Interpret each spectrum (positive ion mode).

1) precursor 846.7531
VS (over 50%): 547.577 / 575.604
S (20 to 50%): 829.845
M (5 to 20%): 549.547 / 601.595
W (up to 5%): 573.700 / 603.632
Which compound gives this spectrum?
The ion is C53H100NO6+. This scan alone may not settle the call. Retention 1630 s.

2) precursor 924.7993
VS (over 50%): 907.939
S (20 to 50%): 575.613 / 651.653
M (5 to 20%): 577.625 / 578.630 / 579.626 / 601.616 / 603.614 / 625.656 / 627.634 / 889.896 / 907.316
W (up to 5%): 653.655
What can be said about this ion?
Best ion formula, uncertain: C59H106NO6+. Retention 1651 s.

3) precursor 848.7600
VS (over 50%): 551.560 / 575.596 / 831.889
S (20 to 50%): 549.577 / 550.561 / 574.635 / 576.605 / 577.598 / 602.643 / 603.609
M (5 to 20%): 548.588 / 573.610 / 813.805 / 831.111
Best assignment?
Best ion formula, uncertain: C53H100NO6+. What was isolated is the M+2 isotope of that ion. Retention 1640 s.

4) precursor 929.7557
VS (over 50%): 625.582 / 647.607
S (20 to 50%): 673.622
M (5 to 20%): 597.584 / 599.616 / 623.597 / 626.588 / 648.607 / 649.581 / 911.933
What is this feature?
The ion is C59H102NaO6+. This scan alone may not settle the call. Retention 1655 s.

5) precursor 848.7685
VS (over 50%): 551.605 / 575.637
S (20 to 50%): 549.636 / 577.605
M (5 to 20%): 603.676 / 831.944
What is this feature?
Best ion formula, uncertain: C53H102NO6+. This scan alone may not settle the call. (p = 0.84). Retention 1669 s.

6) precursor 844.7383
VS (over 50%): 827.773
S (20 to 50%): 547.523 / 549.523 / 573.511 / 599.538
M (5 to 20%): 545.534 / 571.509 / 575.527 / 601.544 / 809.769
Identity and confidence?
Best ion formula, uncertain: C53H98NO6+. Much of the strong signal is not assigned to this ion. Retention 1611 s.

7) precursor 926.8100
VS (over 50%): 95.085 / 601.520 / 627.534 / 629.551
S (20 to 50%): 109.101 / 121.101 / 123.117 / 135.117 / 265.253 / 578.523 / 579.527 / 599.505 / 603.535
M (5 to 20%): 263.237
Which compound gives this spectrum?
Best ion formula, uncertain: C59H106NO6+. Retention 1667 s.

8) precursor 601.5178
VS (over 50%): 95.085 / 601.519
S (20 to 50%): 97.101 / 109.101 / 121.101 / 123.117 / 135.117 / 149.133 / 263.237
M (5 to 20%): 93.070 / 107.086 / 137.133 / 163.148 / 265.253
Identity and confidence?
C39H69O4+; most likely C39H70O5 as [M+H-H2O]+. No structure assigned. (p = 0.85). Retention 1638 s.

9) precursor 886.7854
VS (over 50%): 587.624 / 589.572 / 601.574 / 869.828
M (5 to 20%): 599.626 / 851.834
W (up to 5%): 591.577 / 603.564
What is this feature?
The ion is C56H104NO6+. This scan alone may not settle the call. Retention 1649 s.

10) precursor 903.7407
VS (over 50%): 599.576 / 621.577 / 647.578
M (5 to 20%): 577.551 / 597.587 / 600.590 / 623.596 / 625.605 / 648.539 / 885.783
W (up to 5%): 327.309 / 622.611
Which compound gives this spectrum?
Best ion formula, uncertain: C57H100NaO6+. Retention 1655 s.

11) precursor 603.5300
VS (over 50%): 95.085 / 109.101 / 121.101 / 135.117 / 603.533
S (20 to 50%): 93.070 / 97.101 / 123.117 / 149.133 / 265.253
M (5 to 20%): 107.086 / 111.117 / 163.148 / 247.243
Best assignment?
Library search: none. Tentative formulas, best first: C34H71N2O6+ (90% of fragment height). Low-mass fragments fit 135.117 C10H15+, 121.101 C9H13+, 109.101 C8H13+, 97.101 C7H13+, 95.085 C7H11+. Retention 1665 s.

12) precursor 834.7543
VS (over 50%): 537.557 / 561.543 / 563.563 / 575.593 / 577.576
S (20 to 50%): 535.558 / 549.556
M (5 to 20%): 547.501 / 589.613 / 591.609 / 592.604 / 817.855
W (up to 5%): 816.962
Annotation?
The ion is C52H100NO6+. This scan alone may not settle the call. Retention 1656 s.

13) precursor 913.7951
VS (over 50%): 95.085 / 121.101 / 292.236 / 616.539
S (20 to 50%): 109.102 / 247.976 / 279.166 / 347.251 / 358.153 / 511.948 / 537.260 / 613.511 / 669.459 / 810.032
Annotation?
Best ion formula, uncertain: C57H105N2O6+. Another ion of the same compound would help confirm this. Retention 1649 s.

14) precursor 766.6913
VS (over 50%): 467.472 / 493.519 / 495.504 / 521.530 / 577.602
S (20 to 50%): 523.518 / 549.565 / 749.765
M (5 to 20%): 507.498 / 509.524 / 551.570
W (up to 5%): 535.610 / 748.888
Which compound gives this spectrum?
Best ion formula, uncertain: C47H92NO6+. This scan alone may not settle the call. Retention 1600 s.

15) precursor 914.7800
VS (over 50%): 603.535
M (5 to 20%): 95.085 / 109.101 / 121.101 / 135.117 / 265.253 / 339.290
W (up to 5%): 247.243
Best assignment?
Best ion formula, uncertain: C57H104NO7+. Retention 1612 s.

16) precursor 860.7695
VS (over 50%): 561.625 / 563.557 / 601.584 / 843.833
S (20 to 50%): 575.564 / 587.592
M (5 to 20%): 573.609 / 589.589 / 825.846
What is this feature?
The ion is C54H102NO6+. This scan alone may not settle the call. Retention 1648 s.

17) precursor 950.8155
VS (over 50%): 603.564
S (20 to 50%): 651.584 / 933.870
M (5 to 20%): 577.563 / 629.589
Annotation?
The ion is C61H108NO6+. This scan alone may not settle the call. Retention 1667 s.

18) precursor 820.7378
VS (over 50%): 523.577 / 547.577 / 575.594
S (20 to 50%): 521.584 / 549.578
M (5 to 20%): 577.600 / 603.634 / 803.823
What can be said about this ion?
The ion is C51H98NO6+. This scan alone may not settle the call. Retention 1636 s.

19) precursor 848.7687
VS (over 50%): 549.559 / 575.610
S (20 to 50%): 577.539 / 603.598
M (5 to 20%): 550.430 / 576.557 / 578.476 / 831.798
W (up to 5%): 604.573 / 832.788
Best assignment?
Best ion formula, uncertain: C53H102NO6+. (p = 0.64). Retention 1659 s.

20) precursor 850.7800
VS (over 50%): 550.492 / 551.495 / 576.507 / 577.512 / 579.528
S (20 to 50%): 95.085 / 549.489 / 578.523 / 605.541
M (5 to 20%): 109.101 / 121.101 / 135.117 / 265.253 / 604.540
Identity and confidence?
Best ion formula, uncertain: C53H102NO6+. What was isolated is the M+2 isotope of that ion. Retention 1661 s.

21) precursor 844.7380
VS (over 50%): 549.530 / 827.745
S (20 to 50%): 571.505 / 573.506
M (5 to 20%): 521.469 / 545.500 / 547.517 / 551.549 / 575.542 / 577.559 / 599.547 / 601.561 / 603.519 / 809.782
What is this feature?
Best ion formula, uncertain: C53H98NO6+. Retention 1621 s.

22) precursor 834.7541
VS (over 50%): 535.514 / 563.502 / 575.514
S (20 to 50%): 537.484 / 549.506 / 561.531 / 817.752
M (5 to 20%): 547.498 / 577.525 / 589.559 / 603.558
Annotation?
The ion is C52H100NO6+. This scan alone may not settle the call. Retention 1646 s.

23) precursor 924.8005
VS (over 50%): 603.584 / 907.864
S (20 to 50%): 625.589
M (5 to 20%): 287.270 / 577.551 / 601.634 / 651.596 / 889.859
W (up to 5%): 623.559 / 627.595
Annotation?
Best ion formula, uncertain: C59H106NO6+. Retention 1659 s.

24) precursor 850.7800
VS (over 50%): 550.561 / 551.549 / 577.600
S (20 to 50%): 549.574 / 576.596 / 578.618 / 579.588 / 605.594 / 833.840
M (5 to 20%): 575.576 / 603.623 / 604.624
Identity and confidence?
Best ion formula, uncertain: C53H102NO6+. What was isolated is the M+2 isotope of that ion. Retention 1661 s.

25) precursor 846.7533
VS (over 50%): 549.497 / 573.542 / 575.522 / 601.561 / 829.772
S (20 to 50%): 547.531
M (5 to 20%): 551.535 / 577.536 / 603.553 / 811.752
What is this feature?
Best ion formula, uncertain: C53H100NO6+. Retention 1640 s.

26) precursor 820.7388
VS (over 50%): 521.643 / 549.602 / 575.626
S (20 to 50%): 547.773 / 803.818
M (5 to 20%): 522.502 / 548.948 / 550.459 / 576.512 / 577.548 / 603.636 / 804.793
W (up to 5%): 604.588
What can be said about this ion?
The ion is C51H98NO6+. This scan alone may not settle the call. Retention 1628 s.

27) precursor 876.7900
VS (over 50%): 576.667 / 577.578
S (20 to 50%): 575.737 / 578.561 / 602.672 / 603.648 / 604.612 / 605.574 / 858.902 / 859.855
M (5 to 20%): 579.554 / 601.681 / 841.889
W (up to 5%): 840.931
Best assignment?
Best ion formula, uncertain: C55H104NO6+. What was isolated is the M+2 isotope of that ion. Retention 1661 s.

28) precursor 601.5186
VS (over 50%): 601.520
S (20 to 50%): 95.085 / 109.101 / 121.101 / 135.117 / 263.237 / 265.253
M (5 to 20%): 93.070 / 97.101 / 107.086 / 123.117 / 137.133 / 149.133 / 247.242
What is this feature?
Best ion formula, uncertain: C39H69O4+. (p = 0.85). Retention 1663 s.

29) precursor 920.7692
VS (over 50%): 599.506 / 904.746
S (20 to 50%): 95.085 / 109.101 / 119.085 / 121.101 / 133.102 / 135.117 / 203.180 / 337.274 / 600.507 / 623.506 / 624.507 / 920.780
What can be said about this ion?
The ion is C59H102NO6+. Likely class: Glycerolipids. (p = 1.00). Retention 1602 s.

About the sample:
Species: Homo sapiens
Mass spectrometer: LTQ Velos ETD
Preparation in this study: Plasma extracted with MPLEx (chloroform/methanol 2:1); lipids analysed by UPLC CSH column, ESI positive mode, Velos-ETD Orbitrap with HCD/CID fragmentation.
Material: blood plasma
Method: LC-MS/MS lipidomics, positive mode
Project: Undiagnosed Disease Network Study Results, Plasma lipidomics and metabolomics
